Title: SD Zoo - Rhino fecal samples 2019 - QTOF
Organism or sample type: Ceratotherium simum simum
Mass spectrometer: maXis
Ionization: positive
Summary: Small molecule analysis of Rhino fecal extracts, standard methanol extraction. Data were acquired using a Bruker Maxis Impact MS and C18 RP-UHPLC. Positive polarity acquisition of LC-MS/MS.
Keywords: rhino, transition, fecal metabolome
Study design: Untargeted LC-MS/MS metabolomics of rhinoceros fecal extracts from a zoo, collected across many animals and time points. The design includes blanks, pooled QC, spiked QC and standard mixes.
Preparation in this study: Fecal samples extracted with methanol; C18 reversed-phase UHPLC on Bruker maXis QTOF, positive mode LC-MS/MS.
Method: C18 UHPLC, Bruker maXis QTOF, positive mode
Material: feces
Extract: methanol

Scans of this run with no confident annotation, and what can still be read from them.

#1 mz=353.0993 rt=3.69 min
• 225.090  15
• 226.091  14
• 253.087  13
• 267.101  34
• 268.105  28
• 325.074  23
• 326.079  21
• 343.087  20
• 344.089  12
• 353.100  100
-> Best ion formula, uncertain: C18H18NaO6+. A better scan would help confirm this.

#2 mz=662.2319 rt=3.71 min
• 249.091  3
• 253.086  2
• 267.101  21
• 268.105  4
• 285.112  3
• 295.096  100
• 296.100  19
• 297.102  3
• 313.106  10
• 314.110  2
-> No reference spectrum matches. Tentative formulas, best first: C28H40NO17+, score 0.11.

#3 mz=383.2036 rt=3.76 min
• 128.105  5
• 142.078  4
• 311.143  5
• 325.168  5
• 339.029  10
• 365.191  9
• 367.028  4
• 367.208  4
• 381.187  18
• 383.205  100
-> Best ion formula, uncertain: C24H31O2S+. A better scan would help confirm this.

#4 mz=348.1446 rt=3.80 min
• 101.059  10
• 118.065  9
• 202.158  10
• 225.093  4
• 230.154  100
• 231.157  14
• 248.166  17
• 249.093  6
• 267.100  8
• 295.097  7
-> Best ion formula, uncertain: C18H22NO6+. A better scan would help confirm this.
Peak assignments: 267.100 C17H15O3+; 230.154 C15H20NO+; 202.158 C14H20N+; 101.059 C5H9O2+

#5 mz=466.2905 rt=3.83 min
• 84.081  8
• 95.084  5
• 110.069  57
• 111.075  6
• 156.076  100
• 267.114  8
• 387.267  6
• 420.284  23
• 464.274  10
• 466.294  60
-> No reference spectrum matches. Formula: undetermined. Precursor loses CH2O2 to 420.284. Small ions: 84.081 C5H10N+.

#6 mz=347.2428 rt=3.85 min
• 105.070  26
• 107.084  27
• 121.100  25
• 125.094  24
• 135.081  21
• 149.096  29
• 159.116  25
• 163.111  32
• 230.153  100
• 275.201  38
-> Likely formula C18H34O6 ([M+H]+, ion C18H35O6+). Class: Fatty Acyls. A better scan would help confirm this.
Peak assignments: 275.201 C18H27O2+; 163.111 C11H15O+; 159.116 C12H15+; 149.096 C10H13O+; 125.094 C8H13O+; 121.100 C9H13+; 107.084 C8H11+; 105.070 C8H9+

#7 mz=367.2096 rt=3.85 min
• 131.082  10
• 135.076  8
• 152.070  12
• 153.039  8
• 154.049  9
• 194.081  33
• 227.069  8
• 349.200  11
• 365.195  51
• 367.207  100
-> Best ion formula, uncertain: C18H32NaO6+. A better scan would help confirm this.

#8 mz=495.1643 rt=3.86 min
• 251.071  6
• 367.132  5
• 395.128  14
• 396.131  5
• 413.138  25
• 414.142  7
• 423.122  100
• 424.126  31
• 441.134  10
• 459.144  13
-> Best ion formula, uncertain: C27H27O9+.
Peak assignments: 459.144 C27H23O7+; 441.134 C27H21O6+; 423.122 C27H19O5+; 413.138 C26H21O5+; 251.071 C16H11O3+

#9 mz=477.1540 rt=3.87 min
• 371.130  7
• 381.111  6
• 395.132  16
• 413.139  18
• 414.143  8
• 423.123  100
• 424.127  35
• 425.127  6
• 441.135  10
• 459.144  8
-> Best ion formula, uncertain: C27H25O8+. A better scan would help confirm this.

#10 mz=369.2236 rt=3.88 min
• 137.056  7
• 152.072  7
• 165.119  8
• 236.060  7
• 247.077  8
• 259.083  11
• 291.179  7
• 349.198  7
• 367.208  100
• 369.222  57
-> Best ion formula, uncertain: C18H34NaO6+. A better scan would help confirm this.

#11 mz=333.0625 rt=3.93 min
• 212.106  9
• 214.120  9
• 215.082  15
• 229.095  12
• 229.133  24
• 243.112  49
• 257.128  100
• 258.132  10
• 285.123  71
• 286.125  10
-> Composition C12H14N4NaO4S+; not identified further. This ion alone may not settle the call. Some main peaks are unassigned, so the spectrum may be mixed.

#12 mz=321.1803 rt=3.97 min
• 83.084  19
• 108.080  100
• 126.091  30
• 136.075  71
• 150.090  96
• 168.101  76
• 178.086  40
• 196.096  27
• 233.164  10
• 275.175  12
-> Likely formula C17H24N2O4 ([M+H]+, ion C17H25N2O4+).
Peak assignments: 275.175 C16H23N2O2+; 233.164 C14H21N2O+; 196.096 C10H14NO3+; 178.086 C10H12NO2+; 168.101 C9H14NO2+; 150.090 C9H12NO+; 136.075 C8H10NO+; 126.091 C7H12NO+; 108.080 C7H10N+; 83.084 C6H11+

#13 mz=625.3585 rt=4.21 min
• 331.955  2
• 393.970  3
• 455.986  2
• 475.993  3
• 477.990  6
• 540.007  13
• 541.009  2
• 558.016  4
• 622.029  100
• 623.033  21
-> Composition C34H49N4O7+; not identified further. A better scan would help confirm this. Some main peaks are unassigned, so the spectrum may be mixed.

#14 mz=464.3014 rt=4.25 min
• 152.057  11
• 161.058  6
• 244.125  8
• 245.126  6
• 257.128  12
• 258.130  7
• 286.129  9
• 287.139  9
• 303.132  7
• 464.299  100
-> Best ion formula, uncertain: C26H42NO6+. A better scan would help confirm this.

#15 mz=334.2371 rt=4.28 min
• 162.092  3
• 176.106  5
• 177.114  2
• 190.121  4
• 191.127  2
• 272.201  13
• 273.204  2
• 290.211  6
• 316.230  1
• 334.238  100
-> Likely formula C20H31NO3 ([M+H]+, ion C20H32NO3+).
Peak assignments: 334.238 C20H32NO3+ (precursor); 290.211 C18H28NO2+; 272.201 C18H26NO+; 190.121 C12H16NO+; 176.106 C11H14NO+

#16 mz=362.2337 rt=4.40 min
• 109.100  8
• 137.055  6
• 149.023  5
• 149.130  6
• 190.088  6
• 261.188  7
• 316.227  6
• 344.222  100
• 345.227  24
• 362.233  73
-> Likely formula C21H31NO4 ([M+H]+, ion C21H32NO4+).
Peak assignments: 362.233 C21H32NO4+ (precursor); 344.222 C21H30NO3+; 316.227 C20H30NO2+; 149.130 C11H17+; 149.023 C8H5O3+; 109.100 C8H13+

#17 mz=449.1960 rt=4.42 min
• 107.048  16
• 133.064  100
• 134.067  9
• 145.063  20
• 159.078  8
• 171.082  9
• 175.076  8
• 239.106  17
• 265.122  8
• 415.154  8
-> Likely formula C27H28O6 ([M+H]+, ion C27H29O6+).
Peak assignments: 415.154 C26H23O5+; 265.122 C18H17O2+; 239.106 C16H15O2+; 159.078 C11H11O+; 145.063 C10H9O+; 133.064 C9H9O+; 107.048 C7H7O+

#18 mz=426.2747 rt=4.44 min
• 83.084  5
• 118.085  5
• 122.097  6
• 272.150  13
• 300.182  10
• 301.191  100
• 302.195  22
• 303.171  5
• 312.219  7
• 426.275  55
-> Best ion formula, uncertain: C25H36N3O3+.
Peak assignments: 426.275 C25H36N3O3+ (precursor); 303.171 C22H23O+; 122.097 C8H12N+; 118.085 C5H12NO2+; 83.084 C6H11+

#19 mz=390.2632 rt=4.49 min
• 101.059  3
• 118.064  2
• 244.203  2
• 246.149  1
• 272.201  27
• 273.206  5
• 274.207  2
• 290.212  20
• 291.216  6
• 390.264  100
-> Likely formula C23H35NO4 ([M+H]+, ion C23H36NO4+).

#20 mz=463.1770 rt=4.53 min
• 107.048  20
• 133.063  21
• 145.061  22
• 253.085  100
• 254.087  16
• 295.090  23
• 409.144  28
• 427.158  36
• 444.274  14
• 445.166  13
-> Composition C27H27O7+; not identified further. A better scan would help confirm this.
Peak assignments: 253.085 C16H13O3+; 133.063 C9H9O+; 107.048 C7H7O+

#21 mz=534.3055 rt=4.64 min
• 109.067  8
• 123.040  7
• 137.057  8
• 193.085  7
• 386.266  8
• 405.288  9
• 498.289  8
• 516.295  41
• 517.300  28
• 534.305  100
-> Best ion formula, uncertain: C30H40N5O4+. This ion alone may not settle the call.
Peak assignments: 534.305 C30H40N5O4+ (precursor); 516.295 C30H38N5O3+; 405.288 C27H37N2O+; 386.266 C24H36NO3+; 193.085 C11H13O3+; 123.040 C2H7N2O4+

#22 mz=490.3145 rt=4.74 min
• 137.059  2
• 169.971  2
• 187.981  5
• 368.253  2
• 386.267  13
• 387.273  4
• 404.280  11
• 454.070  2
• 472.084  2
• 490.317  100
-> Best ion formula, uncertain: C28H44NO6+. A better scan would help confirm this.

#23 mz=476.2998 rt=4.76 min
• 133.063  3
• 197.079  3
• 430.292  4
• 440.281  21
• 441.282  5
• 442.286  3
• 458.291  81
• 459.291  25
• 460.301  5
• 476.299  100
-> Likely formula C27H41NO6 ([M+H]+, ion C27H42NO6+).

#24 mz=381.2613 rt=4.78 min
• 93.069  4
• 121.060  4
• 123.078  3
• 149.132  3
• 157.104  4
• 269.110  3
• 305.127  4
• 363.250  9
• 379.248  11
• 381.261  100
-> Best ion formula, uncertain: C22H37O5+. A better scan would help confirm this.

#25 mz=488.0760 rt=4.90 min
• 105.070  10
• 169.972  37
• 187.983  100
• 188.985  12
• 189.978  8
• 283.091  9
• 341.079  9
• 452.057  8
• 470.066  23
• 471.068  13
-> Best ion formula, uncertain: C22H22N3O4S3+.
Peak assignments: 470.066 C22H20N3O3S3+; 341.079 C19H17O4S+; 187.983 C6H6NO2S2+; 169.972 C6H4NOS2+; 105.070 C8H9+

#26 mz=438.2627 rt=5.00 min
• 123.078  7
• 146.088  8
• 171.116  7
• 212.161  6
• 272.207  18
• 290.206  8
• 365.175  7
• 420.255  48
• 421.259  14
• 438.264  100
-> Best ion formula, uncertain: C27H36NO4+. A better scan would help confirm this.

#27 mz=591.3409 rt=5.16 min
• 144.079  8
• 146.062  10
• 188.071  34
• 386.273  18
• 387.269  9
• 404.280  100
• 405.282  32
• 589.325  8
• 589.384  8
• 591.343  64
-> Likely formula C35H46N2O6 ([M+H]+, ion C35H47N2O6+).
Peak assignments: 591.343 C35H47N2O6+ (precursor); 387.269 C21H39O6+; 188.071 C11H10NO2+; 144.079 C10H10N+

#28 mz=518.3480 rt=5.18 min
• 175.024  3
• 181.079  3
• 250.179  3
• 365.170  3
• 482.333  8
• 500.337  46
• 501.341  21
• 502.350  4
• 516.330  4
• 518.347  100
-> Best ion formula, uncertain: C30H48NO6+. A better scan would help confirm this.
Peak assignments: 518.347 C30H48NO6+ (precursor); 500.337 C30H46NO5+; 250.179 C15H24NO2+

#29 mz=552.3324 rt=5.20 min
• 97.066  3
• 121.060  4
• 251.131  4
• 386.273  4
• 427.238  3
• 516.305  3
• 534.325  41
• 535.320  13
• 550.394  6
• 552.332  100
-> Best ion formula, uncertain: C33H46NO6+. A better scan would help confirm this.

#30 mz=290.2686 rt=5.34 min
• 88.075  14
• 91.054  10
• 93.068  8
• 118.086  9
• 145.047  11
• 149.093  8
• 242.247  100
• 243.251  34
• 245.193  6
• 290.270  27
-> Likely formula C16H35NO3 ([M+H]+, ion C16H36NO3+). Class: Organonitrogen compounds.
Peak assignments: 290.270 C16H36NO3+ (precursor); 242.247 C15H32NO+; 118.086 C5H12NO2+; 93.068 C7H9+; 91.054 C7H7+; 88.075 C4H10NO+
Possible structures for C16H35NO3 [M+H]+ (probability): N,N-bis(2-hydroxyethyl)dodecan-1-amine oxide, CCCCCCCCCCCC[N+]([O-])(CCO)CCO 0.46; not listed 0.54

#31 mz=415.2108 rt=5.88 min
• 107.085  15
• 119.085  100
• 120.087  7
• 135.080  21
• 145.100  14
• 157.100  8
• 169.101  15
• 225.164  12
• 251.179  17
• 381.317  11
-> Best ion formula, uncertain: C24H31O6+.
Peak assignments: 251.179 C19H23+; 225.164 C17H21+; 169.101 C13H13+; 157.100 C12H13+; 145.100 C11H13+; 135.080 C9H11O+; 119.085 C9H11+; 107.085 C8H11+

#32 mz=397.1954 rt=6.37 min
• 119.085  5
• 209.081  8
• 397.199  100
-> Best ion formula, uncertain: C22H30NaO5+. A better scan would help confirm this.

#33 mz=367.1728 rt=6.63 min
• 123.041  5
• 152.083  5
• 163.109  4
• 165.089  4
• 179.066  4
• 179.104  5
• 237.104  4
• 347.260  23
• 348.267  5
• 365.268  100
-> Best ion formula, uncertain: C17H28NaO7+. This spectrum alone may not be enough to confirm it. Some main peaks are unassigned, so the spectrum may be mixed.

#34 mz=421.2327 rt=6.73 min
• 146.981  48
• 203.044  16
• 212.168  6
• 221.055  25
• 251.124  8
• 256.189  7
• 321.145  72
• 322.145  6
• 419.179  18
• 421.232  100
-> Likely formula C18H39O7P ([M+Na]+, ion C18H39NaO7P+).
